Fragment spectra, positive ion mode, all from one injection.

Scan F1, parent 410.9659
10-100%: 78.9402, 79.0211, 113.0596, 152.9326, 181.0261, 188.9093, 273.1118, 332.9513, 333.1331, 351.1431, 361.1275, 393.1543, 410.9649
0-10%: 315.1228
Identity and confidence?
Likely inorganic or metal-containing ion. This scan alone may not settle the call. Estimated probability 0.78. RT 5.9 min.

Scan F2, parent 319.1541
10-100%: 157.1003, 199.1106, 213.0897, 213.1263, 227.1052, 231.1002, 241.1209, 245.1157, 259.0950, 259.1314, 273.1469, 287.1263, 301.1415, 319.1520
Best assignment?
Composition C18H23O5+; not identified further. Estimated probability 0.99. RT 6.8 min.
Fragment ions: m/z 319.1520 C18H23O5+ (precursor) | m/z 241.1209 C16H17O2+ | m/z 231.1002 C14H15O3+ | m/z 213.1263 C15H17O+ | m/z 213.0897 C14H13O2+ | m/z 199.1106 C14H15O+ | m/z 157.1003 C12H13+

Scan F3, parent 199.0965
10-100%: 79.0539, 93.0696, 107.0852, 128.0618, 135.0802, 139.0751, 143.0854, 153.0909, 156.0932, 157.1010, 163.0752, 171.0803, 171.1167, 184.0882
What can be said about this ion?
Composition C10H15O4+; not identified further. Estimated probability 0.95. RT 7.1 min.
Fragment ions: m/z 163.0752 C10H11O2+ | m/z 153.0909 C9H13O2+ | m/z 139.0751 C8H11O2+ | m/z 135.0802 C9H11O+ | m/z 128.0618 C10H8+• | m/z 107.0852 C8H11+ | m/z 93.0696 C7H9+ | m/z 79.0539 C6H7+

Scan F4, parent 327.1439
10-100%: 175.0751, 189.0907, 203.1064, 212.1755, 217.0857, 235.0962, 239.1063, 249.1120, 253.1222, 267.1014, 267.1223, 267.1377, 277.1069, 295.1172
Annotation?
Ion C16H23O7+, likely [M+H]+ of C16H22O7; structure open. Estimated probability 0.85. RT 6.1 min.
Fragment ions: m/z 295.1172 C15H19O6+ | m/z 277.1069 C15H17O5+ | m/z 267.1223 C14H19O5+ | m/z 249.1120 C14H17O4+ | m/z 235.0962 C13H15O4+ | m/z 217.0857 C13H13O3+ | m/z 203.1064 C13H15O2+ | m/z 189.0907 C12H13O2+ | m/z 175.0751 C11H11O2+

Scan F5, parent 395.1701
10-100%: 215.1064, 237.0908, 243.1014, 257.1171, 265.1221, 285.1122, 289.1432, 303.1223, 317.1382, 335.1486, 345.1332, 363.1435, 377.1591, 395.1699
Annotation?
Ion C20H27O8+, likely [M+H]+ of C20H26O8; structure open. Estimated probability 0.92. RT 6.8 min.
Fragment ions: m/z 395.1699 C20H27O8+ (precursor) | m/z 377.1591 C20H25O7+ | m/z 363.1435 C19H23O7+ | m/z 345.1332 C19H21O6+ | m/z 335.1486 C18H23O6+ | m/z 317.1382 C18H21O5+ | m/z 303.1223 C17H19O5+ | m/z 289.1432 C17H21O4+ | m/z 285.1122 C17H17O4+ | m/z 265.1221 C18H17O2+ | m/z 257.1171 C16H17O3+ | m/z 243.1014 C15H15O3+ | m/z 215.1064 C14H15O2+

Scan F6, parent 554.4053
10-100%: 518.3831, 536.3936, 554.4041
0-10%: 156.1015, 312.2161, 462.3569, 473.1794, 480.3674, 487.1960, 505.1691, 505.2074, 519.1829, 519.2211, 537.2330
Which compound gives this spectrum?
Best ion formula, uncertain: C31H56NO7+. RT 7.3 min.

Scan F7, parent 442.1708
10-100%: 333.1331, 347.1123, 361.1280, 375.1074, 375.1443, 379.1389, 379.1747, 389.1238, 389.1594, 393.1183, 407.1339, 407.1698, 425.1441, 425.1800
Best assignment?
Losses from the precursor: NH3 to 425.1441, H2O + NH3 to 407.1339. No formula scored well. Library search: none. RT 5.2 min.

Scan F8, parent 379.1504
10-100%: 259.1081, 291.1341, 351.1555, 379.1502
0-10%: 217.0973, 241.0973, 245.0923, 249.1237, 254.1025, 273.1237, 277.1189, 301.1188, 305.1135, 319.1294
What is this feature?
Best ion formula, uncertain: C18H23N2O7+. Estimated probability 0.89. RT 5.6 min.
Fragment ions: m/z 379.1502 C18H23N2O7+ (precursor) | m/z 351.1555 C17H23N2O6+ | m/z 305.1135 C15H17N2O5+ | m/z 291.1341 C15H19N2O4+ | m/z 273.1237 C15H17N2O3+ | m/z 259.1081 C14H15N2O3+ | m/z 254.1025 C12H16NO5+ | m/z 249.1237 C13H17N2O3+ | m/z 245.0923 C13H13N2O3+ | m/z 241.0973 C14H13N2O2+ | m/z 217.0973 C12H13N2O2+

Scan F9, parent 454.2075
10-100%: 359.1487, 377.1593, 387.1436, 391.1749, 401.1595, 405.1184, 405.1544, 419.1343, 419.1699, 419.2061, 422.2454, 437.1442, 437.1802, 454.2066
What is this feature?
Best ion formula, uncertain: C22H32NO9+. Estimated probability 0.65. RT 6.5 min.
Fragment ions: m/z 454.2066 C22H32NO9+ (precursor) | m/z 437.1802 C22H29O9+ | m/z 419.1699 C22H27O8+ | m/z 405.1544 C21H25O8+ | m/z 401.1595 C22H25O7+ | m/z 391.1749 C21H27O7+ | m/z 387.1436 C21H23O7+ | m/z 377.1593 C20H25O7+ | m/z 359.1487 C20H23O6+

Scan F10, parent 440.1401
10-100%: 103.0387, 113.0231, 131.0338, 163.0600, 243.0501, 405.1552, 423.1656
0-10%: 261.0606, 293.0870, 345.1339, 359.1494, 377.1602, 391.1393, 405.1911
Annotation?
Ion C16H26NO13+, likely [M+NH4]+ of C16H22O13; structure open. Estimated probability 0.88. RT 5.7 min.
Fragment ions: m/z 293.0870 C11H17O9+ | m/z 261.0606 C10H13O8+ | m/z 243.0501 C10H11O7+ | m/z 163.0600 C6H11O5+ | m/z 131.0338 C5H7O4+ | m/z 113.0231 C5H5O3+ | m/z 103.0387 C4H7O3+

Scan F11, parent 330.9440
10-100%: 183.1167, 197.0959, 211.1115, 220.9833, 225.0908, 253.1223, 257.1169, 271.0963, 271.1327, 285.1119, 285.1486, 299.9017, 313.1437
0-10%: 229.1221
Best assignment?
Ion C11H13Br2N2+, likely [M+H]+ of C11H12Br2N2; structure open. RT 5.3 min.

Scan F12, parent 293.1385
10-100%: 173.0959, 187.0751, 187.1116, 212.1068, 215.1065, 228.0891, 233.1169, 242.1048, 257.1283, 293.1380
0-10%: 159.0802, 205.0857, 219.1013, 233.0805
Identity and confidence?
Composition C16H21O5+; not identified further. Some main peaks are unassigned, so the spectrum may be mixed. RT 5.6 min.

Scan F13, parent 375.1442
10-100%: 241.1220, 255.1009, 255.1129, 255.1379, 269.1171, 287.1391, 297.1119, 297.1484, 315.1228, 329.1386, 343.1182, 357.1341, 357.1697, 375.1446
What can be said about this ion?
Composition C20H23O7+; not identified further. Estimated probability 1.00. RT 5.9 min.
Fragment ions: m/z 375.1446 C20H23O7+ (precursor) | m/z 329.1386 C19H21O5+ | m/z 315.1228 C18H19O5+ | m/z 297.1484 C19H21O3+ | m/z 297.1119 C18H17O4+ | m/z 269.1171 C17H17O3+ | m/z 255.1379 C17H19O2+ | m/z 255.1009 C16H15O3+ | m/z 241.1220 C16H17O2+

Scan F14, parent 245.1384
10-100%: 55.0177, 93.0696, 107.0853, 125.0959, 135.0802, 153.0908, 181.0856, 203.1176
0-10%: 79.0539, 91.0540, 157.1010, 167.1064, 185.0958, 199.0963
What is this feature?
Tentatively dimethyl 4-oxodecanedioate, COC(=O)CCCCCC(=O)CCC(=O)OC or a related isomer (C12H20O5, [M+H]+). Estimated probability 0.52. RT 7.1 min.
Possible structures for C12H20O5 [M+H]+ (probability): 0.38 dimethyl 4-oxodecanedioate, COC(=O)CCCCCC(=O)CCC(=O)OC | 0.04 dimethyl 5-oxodecanedioate, COC(=O)CCCCC(=O)CCCC(=O)OC | 0.03 dimethyl 2-(3-oxobutyl)hexanedioate, COC(=O)CCCC(CCC(C)=O)C(=O)OC | 0.55 other
Fragment ions: m/z 199.0963 C10H15O4+ | m/z 181.0856 C10H13O3+ | m/z 167.1064 C10H15O2+ | m/z 153.0908 C9H13O2+ | m/z 135.0802 C9H11O+ | m/z 125.0959 C8H13O+ | m/z 107.0853 C8H11+ | m/z 93.0696 C7H9+ | m/z 91.0540 C7H7+ | m/z 79.0539 C6H7+ | m/z 55.0177 C3H3O+

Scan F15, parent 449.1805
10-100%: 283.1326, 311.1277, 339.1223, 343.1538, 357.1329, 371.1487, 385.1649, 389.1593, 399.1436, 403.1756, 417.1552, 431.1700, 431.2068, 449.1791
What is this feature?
Ion C23H29O9+, likely [M+H]+ of C23H28O9; structure open. Estimated probability 0.74. RT 6.8 min.
Fragment ions: m/z 449.1791 C23H29O9+ (precursor) | m/z 431.1700 C23H27O8+ | m/z 403.1756 C22H27O7+ | m/z 399.1436 C22H23O7+ | m/z 389.1593 C21H25O7+ | m/z 385.1649 C22H25O6+ | m/z 371.1487 C21H23O6+ | m/z 357.1329 C20H21O6+ | m/z 343.1538 C20H23O5+ | m/z 339.1223 C20H19O5+ | m/z 311.1277 C19H19O4+ | m/z 283.1326 C18H19O3+

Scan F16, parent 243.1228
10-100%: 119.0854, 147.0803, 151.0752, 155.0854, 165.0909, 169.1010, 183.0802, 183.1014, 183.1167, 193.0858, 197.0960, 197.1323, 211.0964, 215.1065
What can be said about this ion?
Ion C12H19O5+, likely [M+H]+ of C12H18O5; structure open. Estimated probability 0.89. RT 5.1 min.
Fragment ions: m/z 211.0964 C11H15O4+ | m/z 193.0858 C11H13O3+ | m/z 183.1014 C10H15O3+ | m/z 165.0909 C10H13O2+ | m/z 151.0752 C9H11O2+ | m/z 147.0803 C10H11O+ | m/z 119.0854 C9H11+

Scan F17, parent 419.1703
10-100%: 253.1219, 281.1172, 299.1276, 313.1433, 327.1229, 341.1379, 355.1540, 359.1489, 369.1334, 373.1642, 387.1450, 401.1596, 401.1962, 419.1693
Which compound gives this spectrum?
Best ion formula, uncertain: C22H27O8+. Estimated probability 0.88. RT 6.5 min.
Fragment ions: m/z 419.1693 C22H27O8+ (precursor) | m/z 401.1596 C22H25O7+ | m/z 373.1642 C21H25O6+ | m/z 369.1334 C21H21O6+ | m/z 359.1489 C20H23O6+ | m/z 355.1540 C21H23O5+ | m/z 341.1379 C20H21O5+ | m/z 327.1229 C19H19O5+ | m/z 313.1433 C19H21O4+ | m/z 299.1276 C18H19O4+ | m/z 281.1172 C18H17O3+ | m/z 253.1219 C17H17O2+

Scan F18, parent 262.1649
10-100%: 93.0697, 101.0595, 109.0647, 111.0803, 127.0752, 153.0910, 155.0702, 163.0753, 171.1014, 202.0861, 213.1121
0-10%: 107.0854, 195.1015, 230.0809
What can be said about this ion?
Ion C12H24NO5+, likely [M+NH4]+ of C12H20O5; structure open. Estimated probability 0.96. RT 6.5 min.
Fragment ions: m/z 213.1121 C11H17O4+ | m/z 195.1015 C11H15O3+ | m/z 171.1014 C9H15O3+ | m/z 163.0753 C10H11O2+ | m/z 153.0910 C9H13O2+ | m/z 127.0752 C7H11O2+ | m/z 111.0803 C7H11O+ | m/z 109.0647 C7H9O+ | m/z 107.0854 C8H11+ | m/z 101.0595 C5H9O2+ | m/z 93.0697 C7H9+

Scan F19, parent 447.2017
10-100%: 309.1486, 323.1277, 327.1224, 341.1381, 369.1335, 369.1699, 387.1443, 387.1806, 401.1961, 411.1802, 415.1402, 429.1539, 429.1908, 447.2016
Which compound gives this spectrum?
Ion C24H31O8+, likely [M+H]+ of C24H30O8; structure open. Estimated probability 0.83. RT 6.6 min.
Possible structures for C24H30O8 [M+H]+ (probability): 0.30 COC(=O)C1C(O)C2=CC(=O)CCC2(C)C23OC2CC2(C)C(CCC24CC(O)C(=O)O4)C13 | 0.70 other
Fragment ions: m/z 447.2016 C24H31O8+ (precursor) | m/z 429.1908 C24H29O7+ | m/z 411.1802 C24H27O6+ | m/z 401.1961 C23H29O6+ | m/z 387.1806 C22H27O6+ | m/z 387.1443 C21H23O7+ | m/z 369.1699 C22H25O5+ | m/z 369.1335 C21H21O6+ | m/z 341.1381 C20H21O5+ | m/z 327.1224 C19H19O5+ | m/z 309.1486 C20H21O3+

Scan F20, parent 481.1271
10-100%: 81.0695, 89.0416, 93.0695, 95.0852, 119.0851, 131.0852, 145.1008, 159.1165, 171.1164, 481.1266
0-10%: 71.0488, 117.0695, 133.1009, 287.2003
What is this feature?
Fragments with one fitting formula: 171.1164 C13H15+, 159.1165 C12H15+, 145.1008 C11H13+, 133.1009 C10H13+, 131.0852 C10H11+, 119.0851 C9H11+, 117.0695 C9H9+, 95.0852 C7H11+, 93.0695 C7H9+, 81.0695 C6H9+, 71.0488 C4H7O+. Tentative formulas, best first: C21H30BrN4O2S+ 0.13; C21H25N2O9S+ 0.08. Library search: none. RT 7.1 min.

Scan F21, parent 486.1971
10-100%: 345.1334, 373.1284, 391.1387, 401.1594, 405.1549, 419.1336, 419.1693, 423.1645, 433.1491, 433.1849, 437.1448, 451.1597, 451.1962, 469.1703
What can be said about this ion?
Losses from the precursor: NH3 to 469.1703, H2O + NH3 to 451.1597. No formula scored well. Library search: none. RT 5.7 min.

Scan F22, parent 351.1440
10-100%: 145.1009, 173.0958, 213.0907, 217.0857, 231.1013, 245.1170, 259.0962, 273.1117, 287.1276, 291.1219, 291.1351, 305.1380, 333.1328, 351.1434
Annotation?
Ion C18H23O7+, likely [M+H]+ of C18H22O7; structure open. Estimated probability 0.83. RT 5.8 min.
Fragment ions: m/z 351.1434 C18H23O7+ (precursor) | m/z 333.1328 C18H21O6+ | m/z 305.1380 C17H21O5+ | m/z 291.1219 C16H19O5+ | m/z 287.1276 C17H19O4+ | m/z 273.1117 C16H17O4+ | m/z 259.0962 C15H15O4+ | m/z 245.1170 C15H17O3+ | m/z 231.1013 C14H15O3+ | m/z 217.0857 C13H13O3+ | m/z 213.0907 C14H13O2+ | m/z 173.0958 C12H13O+ | m/z 145.1009 C11H13+

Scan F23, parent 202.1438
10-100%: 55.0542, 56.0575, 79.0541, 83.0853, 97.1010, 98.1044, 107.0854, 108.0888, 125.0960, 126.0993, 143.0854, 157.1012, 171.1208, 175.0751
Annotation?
Composition C10H20NO3+; not identified further. RT 5.3 min.

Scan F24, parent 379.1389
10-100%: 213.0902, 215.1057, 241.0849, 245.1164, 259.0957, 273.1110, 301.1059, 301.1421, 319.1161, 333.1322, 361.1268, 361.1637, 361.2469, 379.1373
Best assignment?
Composition C19H23O8+; not identified further. Estimated probability 1.00. RT 5.5 min.
Fragment ions: m/z 379.1373 C19H23O8+ (precursor) | m/z 361.1268 C19H21O7+ | m/z 333.1322 C18H21O6+ | m/z 319.1161 C17H19O6+ | m/z 301.1421 C18H21O4+ | m/z 301.1059 C17H17O5+ | m/z 273.1110 C16H17O4+ | m/z 259.0957 C15H15O4+ | m/z 245.1164 C15H17O3+ | m/z 241.0849 C15H13O3+ | m/z 215.1057 C14H15O2+ | m/z 213.0902 C14H13O2+

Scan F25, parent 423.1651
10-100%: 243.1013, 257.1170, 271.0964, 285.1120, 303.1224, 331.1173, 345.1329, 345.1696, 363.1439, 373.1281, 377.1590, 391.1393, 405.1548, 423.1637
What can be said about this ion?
Ion C21H27O9+, likely [M+H]+ of C21H26O9; structure open. Estimated probability 0.83. RT 6.6 min.
Possible structures for C21H26O9 [M+H]+ (probability): 0.15 COC(=O)CC1OC(=O)C=C2C1C(O)C1OC(=O)C3(C)C1C2(C)C(O)C1(C)OC13C | 0.12 COC1C(=O)OC2OC34C(=O)OC5CC(C(C)(C)C)C21C53CC1OC(=O)C(C)C14O | 0.06 C=C(C)C1CC2OC(=O)C34OC5OC(=O)C(OC)C51C23CC1OC(O)C(C)C14OC | 0.67 other
Fragment ions: m/z 423.1637 C21H27O9+ (precursor) | m/z 405.1548 C21H25O8+ | m/z 377.1590 C20H25O7+ | m/z 373.1281 C20H21O7+ | m/z 363.1439 C19H23O7+ | m/z 345.1696 C20H25O5+ | m/z 345.1329 C19H21O6+ | m/z 331.1173 C18H19O6+ | m/z 303.1224 C17H19O5+ | m/z 285.1120 C17H17O4+ | m/z 271.0964 C16H15O4+ | m/z 257.1170 C16H17O3+ | m/z 243.1013 C15H15O3+

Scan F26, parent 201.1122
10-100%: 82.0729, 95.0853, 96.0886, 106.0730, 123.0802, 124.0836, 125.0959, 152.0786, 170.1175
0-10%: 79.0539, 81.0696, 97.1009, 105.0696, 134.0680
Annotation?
Composition C10H17O4+; not identified further. This scan alone may not settle the call. Some main peaks are unassigned, so the spectrum may be mixed. RT 5.7 min.

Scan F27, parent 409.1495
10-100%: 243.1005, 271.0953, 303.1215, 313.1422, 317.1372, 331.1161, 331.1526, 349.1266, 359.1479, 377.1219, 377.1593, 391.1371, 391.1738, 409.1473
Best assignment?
Ion C20H25O9+, likely [M+H]+ of C20H24O9; structure open. Estimated probability 0.83. RT 6.1 min.
Fragment ions: m/z 409.1473 C20H25O9+ (precursor) | m/z 391.1371 C20H23O8+ | m/z 377.1219 C19H21O8+ | m/z 349.1266 C18H21O7+ | m/z 331.1526 C19H23O5+ | m/z 317.1372 C18H21O5+ | m/z 313.1422 C19H21O4+ | m/z 303.1215 C17H19O5+ | m/z 271.0953 C16H15O4+ | m/z 243.1005 C15H15O3+

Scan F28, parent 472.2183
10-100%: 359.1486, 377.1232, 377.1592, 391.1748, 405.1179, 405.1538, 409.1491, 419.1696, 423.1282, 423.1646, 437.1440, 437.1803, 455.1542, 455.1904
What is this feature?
Best ion formula, uncertain: C22H34NO10+. Estimated probability 0.66. RT 5.9 min.
Fragment ions: m/z 455.1904 C22H31O10+ | m/z 437.1803 C22H29O9+ | m/z 423.1646 C21H27O9+ | m/z 419.1696 C22H27O8+ | m/z 409.1491 C20H25O9+ | m/z 405.1538 C21H25O8+ | m/z 391.1748 C21H27O7+ | m/z 377.1592 C20H25O7+ | m/z 377.1232 C19H21O8+ | m/z 359.1486 C20H23O6+

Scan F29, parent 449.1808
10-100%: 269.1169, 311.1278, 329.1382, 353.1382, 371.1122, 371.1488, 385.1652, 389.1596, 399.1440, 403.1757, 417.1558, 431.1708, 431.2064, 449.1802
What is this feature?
Composition C23H29O9+; not identified further. Estimated probability 0.99. RT 6.2 min.
Fragment ions: m/z 449.1802 C23H29O9+ (precursor) | m/z 403.1757 C22H27O7+ | m/z 399.1440 C22H23O7+ | m/z 389.1596 C21H25O7+ | m/z 371.1488 C21H23O6+ | m/z 371.1122 C20H19O7+ | m/z 353.1382 C21H21O5+ | m/z 329.1382 C19H21O5+ | m/z 311.1278 C19H19O4+ | m/z 269.1169 C17H17O3+

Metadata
Instrument: Orbitrap Fusion Lumos
Preparation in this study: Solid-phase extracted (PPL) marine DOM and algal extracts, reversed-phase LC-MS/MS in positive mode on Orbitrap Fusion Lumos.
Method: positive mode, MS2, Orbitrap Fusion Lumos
Material: marine dissolved organic matter
Study: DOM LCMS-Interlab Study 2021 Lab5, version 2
